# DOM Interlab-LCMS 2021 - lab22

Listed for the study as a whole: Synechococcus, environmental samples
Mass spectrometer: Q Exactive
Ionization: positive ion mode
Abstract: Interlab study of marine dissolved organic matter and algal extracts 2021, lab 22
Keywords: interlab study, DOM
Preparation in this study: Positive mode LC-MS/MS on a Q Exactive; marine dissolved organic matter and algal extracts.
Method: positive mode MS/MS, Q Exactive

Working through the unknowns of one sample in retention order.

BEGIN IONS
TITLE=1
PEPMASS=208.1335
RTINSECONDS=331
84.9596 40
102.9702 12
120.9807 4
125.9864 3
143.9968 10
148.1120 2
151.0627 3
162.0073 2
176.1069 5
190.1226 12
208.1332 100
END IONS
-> The ion is C12H18NO2+. This scan alone may not settle the call.

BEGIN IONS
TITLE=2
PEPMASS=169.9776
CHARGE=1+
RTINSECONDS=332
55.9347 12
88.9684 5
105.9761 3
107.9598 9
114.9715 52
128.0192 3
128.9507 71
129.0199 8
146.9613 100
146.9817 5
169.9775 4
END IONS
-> Likely inorganic or metal-containing ion. Estimated probability 0.80.

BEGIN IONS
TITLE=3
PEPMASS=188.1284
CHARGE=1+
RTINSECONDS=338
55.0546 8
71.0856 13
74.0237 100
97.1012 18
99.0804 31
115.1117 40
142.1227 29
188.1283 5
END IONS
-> [M+H]+ of C9H17NO3; best candidate, uncertain: 2-amino-4-oxononanoic acid, CCCCCC(=O)CC(N)C(=O)O. Class: Carboxylic acids and derivatives. Estimated probability 0.69.
Peak assignments: 55.0546 = C4H7+ loss of C5H11NO3; 71.0856 = C5H11+ loss of C4H7NO3; 74.0237 = C2H4NO2+ loss of C7H14O; 97.1012 = C7H13+ loss of C2H5NO3; 99.0804 = C6H11O+ loss of C3H7NO2; 115.1117 = C7H15O+ loss of C2H3NO2; 142.1227 = C8H16NO+ loss of CH2O2; 188.1283 = C9H18NO3+ (precursor)
Chance of each structure for C9H17NO3 [M+H]+: 0.69 2-amino-4-oxononanoic acid, CCCCCC(=O)CC(N)C(=O)O; 0.31 something else

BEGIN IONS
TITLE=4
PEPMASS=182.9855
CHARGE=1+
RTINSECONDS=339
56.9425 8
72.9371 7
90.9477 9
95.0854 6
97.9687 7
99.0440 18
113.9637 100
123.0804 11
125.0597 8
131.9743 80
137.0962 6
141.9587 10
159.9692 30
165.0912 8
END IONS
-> Probably not a sample metabolite as such: iron adduct ion, FeC5H7N2O2+. This scan alone may not settle the call. Estimated probability 0.92.

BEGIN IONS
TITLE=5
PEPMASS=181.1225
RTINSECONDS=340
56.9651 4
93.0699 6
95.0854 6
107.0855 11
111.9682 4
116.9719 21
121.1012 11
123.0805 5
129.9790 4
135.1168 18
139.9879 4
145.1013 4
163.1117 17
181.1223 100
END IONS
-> The ion is C11H17O2+. Estimated probability 1.00.
Peak assignments: 93.0699 = C7H9+ loss of C4H8O2; 95.0854 = C7H11+ loss of C4H6O2; 107.0855 = C8H11+ loss of C3H6O2; 121.1012 = C9H13+ loss of C2H4O2; 123.0805 = C8H11O+ loss of C3H6O; 135.1168 = C10H15+ loss of CH2O2; 145.1013 = C11H13+ loss of 2 H2O; 163.1117 = C11H15O+ loss of H2O; 181.1223 = C11H17O2+ (precursor)

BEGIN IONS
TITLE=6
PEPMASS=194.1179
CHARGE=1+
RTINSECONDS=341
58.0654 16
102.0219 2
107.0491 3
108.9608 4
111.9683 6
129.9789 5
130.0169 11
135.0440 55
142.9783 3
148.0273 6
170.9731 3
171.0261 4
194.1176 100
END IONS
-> Tentative composition C11H16NO2+. The call may need more than this one scan. Estimated probability 0.84.
Peak assignments: 58.0654 = C3H8N+ loss of C8H8O2; 107.0491 = C7H7O+ loss of C4H9NO; 135.0440 = C8H7O2+ loss of C3H9N; 194.1176 = C11H16NO2+ (precursor)
Chance of each structure for C11H16NO2 [M]+: 0.41 (4-carboxyphenyl)methyl-trimethylazanium, C[N+](C)(C)Cc1ccc(C(=O)O)cc1; 0.04 (3-carboxyphenyl)methyl-trimethylazanium, C[N+](C)(C)Cc1cccc(C(=O)O)c1; 0.55 something else

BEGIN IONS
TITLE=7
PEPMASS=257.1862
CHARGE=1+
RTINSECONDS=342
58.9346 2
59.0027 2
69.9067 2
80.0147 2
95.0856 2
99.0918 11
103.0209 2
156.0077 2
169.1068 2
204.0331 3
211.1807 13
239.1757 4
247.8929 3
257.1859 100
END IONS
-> Precursor loses H2O to 239.1757, CH2O2 to 211.1807. Candidate ion formulas, none certain: C13H25N2O3+ (score 0.87, explains 44%). The first would be C13H24N2O3 as [M+H]+. Assuming C13H25N2O3+: fragment formulas: 239.1757 C13H23N2O2+, 211.1807 C12H23N2O+, 99.0918 C5H11N2+, 95.0856 C7H11+. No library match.

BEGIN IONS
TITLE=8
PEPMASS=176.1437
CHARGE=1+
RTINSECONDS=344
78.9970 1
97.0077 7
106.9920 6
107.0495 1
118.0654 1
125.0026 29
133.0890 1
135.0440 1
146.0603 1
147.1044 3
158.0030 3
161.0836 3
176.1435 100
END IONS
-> The ion is C12H18N+. May be an in-source fragment.

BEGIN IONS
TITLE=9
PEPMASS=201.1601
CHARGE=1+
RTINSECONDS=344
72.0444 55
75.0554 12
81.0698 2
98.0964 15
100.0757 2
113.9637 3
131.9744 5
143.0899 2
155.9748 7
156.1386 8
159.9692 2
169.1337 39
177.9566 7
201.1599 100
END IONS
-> C10H21N2O2+; most likely C10H20N2O2 as [M+H]+. No structure assigned. Estimated probability 0.86.
Peak assignments: 72.0444 = C3H6NO+ loss of C7H15NO; 75.0554 = C2H7N2O+ loss of C8H14O; 98.0964 = C6H12N+ loss of C4H9NO2; 156.1386 = C9H18NO+ loss of CH3NO; 169.1337 = C9H17N2O+ loss of CH4O; 201.1599 = C10H21N2O2+ (precursor)

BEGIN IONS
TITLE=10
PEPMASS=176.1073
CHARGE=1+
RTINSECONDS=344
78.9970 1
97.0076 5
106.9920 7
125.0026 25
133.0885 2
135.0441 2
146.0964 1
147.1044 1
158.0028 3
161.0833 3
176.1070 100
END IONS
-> Tentative composition C11H14NO+. This ion alone may not settle the call.

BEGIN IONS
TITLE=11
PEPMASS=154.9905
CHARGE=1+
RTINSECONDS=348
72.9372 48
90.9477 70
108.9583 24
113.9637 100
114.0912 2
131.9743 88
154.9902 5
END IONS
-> Likely inorganic or metal-containing ion. Estimated probability 0.80.

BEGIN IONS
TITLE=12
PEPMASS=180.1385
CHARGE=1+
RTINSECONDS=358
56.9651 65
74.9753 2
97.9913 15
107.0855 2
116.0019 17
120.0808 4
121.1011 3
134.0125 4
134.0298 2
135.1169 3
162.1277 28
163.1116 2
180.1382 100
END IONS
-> The ion is C11H18NO+.

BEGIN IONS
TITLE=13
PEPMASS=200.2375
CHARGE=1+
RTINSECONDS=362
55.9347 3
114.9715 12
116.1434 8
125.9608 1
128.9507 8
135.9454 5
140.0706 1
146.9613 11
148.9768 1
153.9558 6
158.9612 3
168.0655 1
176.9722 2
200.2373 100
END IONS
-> Tentative composition C13H30N+.

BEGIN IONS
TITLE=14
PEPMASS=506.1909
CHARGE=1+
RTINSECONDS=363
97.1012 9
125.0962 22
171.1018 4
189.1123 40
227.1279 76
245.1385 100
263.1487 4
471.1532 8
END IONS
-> A weak lead: SQMG 9:1;O2, C18H32O13S, [M+NH4]+. Estimated probability 0.57.
Peak assignments: 97.1012 = C7H13+; 125.0962 = C8H13O+; 171.1018 = C9H15O3+; 189.1123 = C9H17O4+; 227.1279 = C12H19O4+; 245.1385 = C12H21O5+; 471.1532 = C18H31O12S+ loss of H2O + NH3

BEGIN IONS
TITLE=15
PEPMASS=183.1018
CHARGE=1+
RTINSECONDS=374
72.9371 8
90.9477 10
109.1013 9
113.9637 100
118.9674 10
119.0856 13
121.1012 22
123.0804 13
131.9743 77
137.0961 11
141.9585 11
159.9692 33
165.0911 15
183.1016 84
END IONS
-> Tentative composition C10H15O3+. The call may need more than this one scan. Much of the strong signal is not assigned to this ion.

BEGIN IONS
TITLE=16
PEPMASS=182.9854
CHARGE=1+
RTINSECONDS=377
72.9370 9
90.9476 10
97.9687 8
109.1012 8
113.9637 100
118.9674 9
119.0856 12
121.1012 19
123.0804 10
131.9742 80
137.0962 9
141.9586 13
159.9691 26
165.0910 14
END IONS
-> Likely inorganic or metal-containing ion. This scan alone may not settle the call. Estimated probability 0.78.

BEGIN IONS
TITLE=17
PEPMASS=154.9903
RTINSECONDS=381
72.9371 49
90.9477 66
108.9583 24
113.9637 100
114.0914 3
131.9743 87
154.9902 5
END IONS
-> Likely inorganic or metal-containing ion. Estimated probability 0.80.

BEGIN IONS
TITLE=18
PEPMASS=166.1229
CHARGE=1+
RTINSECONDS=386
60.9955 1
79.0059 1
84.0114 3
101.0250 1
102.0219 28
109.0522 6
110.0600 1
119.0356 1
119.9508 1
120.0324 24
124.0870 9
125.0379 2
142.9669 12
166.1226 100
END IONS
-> Tentative composition C10H16NO+.

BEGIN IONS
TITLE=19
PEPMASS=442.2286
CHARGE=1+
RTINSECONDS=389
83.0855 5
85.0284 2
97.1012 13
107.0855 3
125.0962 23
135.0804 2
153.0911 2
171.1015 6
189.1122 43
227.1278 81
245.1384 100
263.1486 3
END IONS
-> A weak lead: MGMG 9:1;O2, C18H32O11, [M+NH4]+. Estimated probability 0.78.
Peak assignments: 83.0855 = C6H11+; 97.1012 = C7H13+; 125.0962 = C8H13O+; 171.1015 = C9H15O3+; 189.1122 = C9H17O4+; 227.1278 = C12H19O4+; 245.1384 = C12H21O5+ loss of C6H15NO6

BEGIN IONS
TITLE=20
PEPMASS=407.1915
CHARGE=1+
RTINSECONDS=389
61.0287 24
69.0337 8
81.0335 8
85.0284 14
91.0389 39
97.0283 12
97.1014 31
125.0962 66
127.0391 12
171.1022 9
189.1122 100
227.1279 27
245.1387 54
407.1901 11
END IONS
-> A weak lead: MGMG 9:1;O2, C18H32O11, [M+H-H2O]+. Estimated probability 0.75.
Peak assignments: 61.0287 = C2H5O2+; 69.0337 = C4H5O+; 81.0335 = C5H5O+; 85.0284 = C4H5O2+; 91.0389 = C3H7O3+; 97.0283 = C5H5O2+; 97.1014 = C7H13+; 125.0962 = C8H13O+; 127.0391 = C6H7O3+; 171.1022 = C9H15O3+; 189.1122 = C9H17O4+; 227.1279 = C12H19O4+ loss of C6H12O6; 245.1387 = C12H21O5+ loss of C6H10O5; 407.1901 = C18H31O10+ (precursor)

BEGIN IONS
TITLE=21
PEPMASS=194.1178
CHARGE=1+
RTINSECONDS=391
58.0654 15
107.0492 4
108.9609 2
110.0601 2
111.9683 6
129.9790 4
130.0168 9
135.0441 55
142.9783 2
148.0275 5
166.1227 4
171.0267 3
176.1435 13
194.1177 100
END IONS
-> C11H16NO2+; most likely C11H15NO2 as [M+H]+. No structure assigned. This scan alone may not settle the call. Estimated probability 0.81.
Peak assignments: 58.0654 = C3H8N+ loss of C8H8O2; 107.0492 = C7H7O+ loss of C4H9NO; 135.0441 = C8H7O2+ loss of C3H9N; 166.1227 = C10H16NO+ loss of CO; 194.1177 = C11H16NO2+ (precursor)

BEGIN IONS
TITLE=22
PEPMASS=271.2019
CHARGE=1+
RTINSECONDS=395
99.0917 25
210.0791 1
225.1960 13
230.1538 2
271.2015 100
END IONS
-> C14H27N2O3+; most likely C14H26N2O3 as [M+H]+. No structure assigned. Estimated probability 0.77.
Peak assignments: 99.0917 = C5H11N2+ loss of C9H16O3; 225.1960 = C13H25N2O+ loss of CH2O2; 271.2015 = C14H27N2O3+ (precursor)

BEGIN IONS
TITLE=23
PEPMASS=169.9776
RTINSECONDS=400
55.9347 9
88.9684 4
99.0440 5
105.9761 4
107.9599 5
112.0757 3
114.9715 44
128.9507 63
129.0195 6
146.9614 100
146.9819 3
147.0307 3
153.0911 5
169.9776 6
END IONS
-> Likely inorganic or metal-containing ion. Estimated probability 0.80.

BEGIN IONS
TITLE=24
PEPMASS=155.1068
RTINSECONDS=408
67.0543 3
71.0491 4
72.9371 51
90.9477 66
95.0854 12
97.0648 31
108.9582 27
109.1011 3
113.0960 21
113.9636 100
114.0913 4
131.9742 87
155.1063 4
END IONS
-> C9H15O2+; most likely C9H14O2 as [M+H]+. No structure assigned. Much of the strong signal is not assigned to this ion.

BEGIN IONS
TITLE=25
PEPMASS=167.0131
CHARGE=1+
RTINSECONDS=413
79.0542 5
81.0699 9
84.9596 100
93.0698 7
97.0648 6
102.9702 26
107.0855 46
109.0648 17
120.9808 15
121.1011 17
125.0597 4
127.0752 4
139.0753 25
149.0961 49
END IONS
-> Likely inorganic or metal-containing ion. This scan alone may not settle the call. Estimated probability 0.78.

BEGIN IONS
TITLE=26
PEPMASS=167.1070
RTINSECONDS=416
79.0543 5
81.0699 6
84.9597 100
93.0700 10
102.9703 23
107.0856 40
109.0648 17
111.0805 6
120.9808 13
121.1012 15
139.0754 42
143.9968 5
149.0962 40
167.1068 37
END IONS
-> C10H15O2+; most likely C10H14O2 as [M+H]+. No structure assigned. Estimated probability 0.81.
Peak assignments: 79.0543 = C6H7+ loss of C4H8O2; 81.0699 = C6H9+ loss of C4H6O2; 93.0700 = C7H9+ loss of C3H6O2; 107.0856 = C8H11+ loss of C2H4O2; 109.0648 = C7H9O+ loss of C3H6O; 111.0805 = C7H11O+ loss of C3H4O; 121.1012 = C9H13+ loss of CH2O2; 139.0754 = C8H11O2+ loss of C2H4; 149.0962 = C10H13O+ loss of H2O; 167.1068 = C10H15O2+ (precursor)

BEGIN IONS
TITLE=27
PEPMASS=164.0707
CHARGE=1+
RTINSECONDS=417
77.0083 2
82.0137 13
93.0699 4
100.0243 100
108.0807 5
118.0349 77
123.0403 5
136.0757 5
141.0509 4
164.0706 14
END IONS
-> Tentative composition C9H10NO2+. The call may need more than this one scan. Much of the strong signal is not assigned to this ion.

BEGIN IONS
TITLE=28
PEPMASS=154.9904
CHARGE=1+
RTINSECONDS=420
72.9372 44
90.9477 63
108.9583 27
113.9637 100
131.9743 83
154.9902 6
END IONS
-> Likely inorganic or metal-containing ion. Estimated probability 0.80.

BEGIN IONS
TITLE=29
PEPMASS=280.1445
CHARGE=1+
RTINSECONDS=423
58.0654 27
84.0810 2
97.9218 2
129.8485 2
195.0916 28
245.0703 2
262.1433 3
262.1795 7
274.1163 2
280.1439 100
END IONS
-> [M+H]+ of C17H17N3O; best candidate, uncertain: CN1CCN2c3ncccc3Cc3ccccc3C2C1=O. Estimated probability 0.54.
Peak assignments: 58.0654 = C3H8N+; 84.0810 = C5H10N+ loss of C12H8N2O; 195.0916 = C13H11N2+ loss of C4H7NO; 280.1439 = C17H18N3O+ (precursor)
Chance of each structure for C17H17N3O [M+H]+: 0.54 CN1CCN2c3ncccc3Cc3ccccc3C2C1=O; 0.46 something else
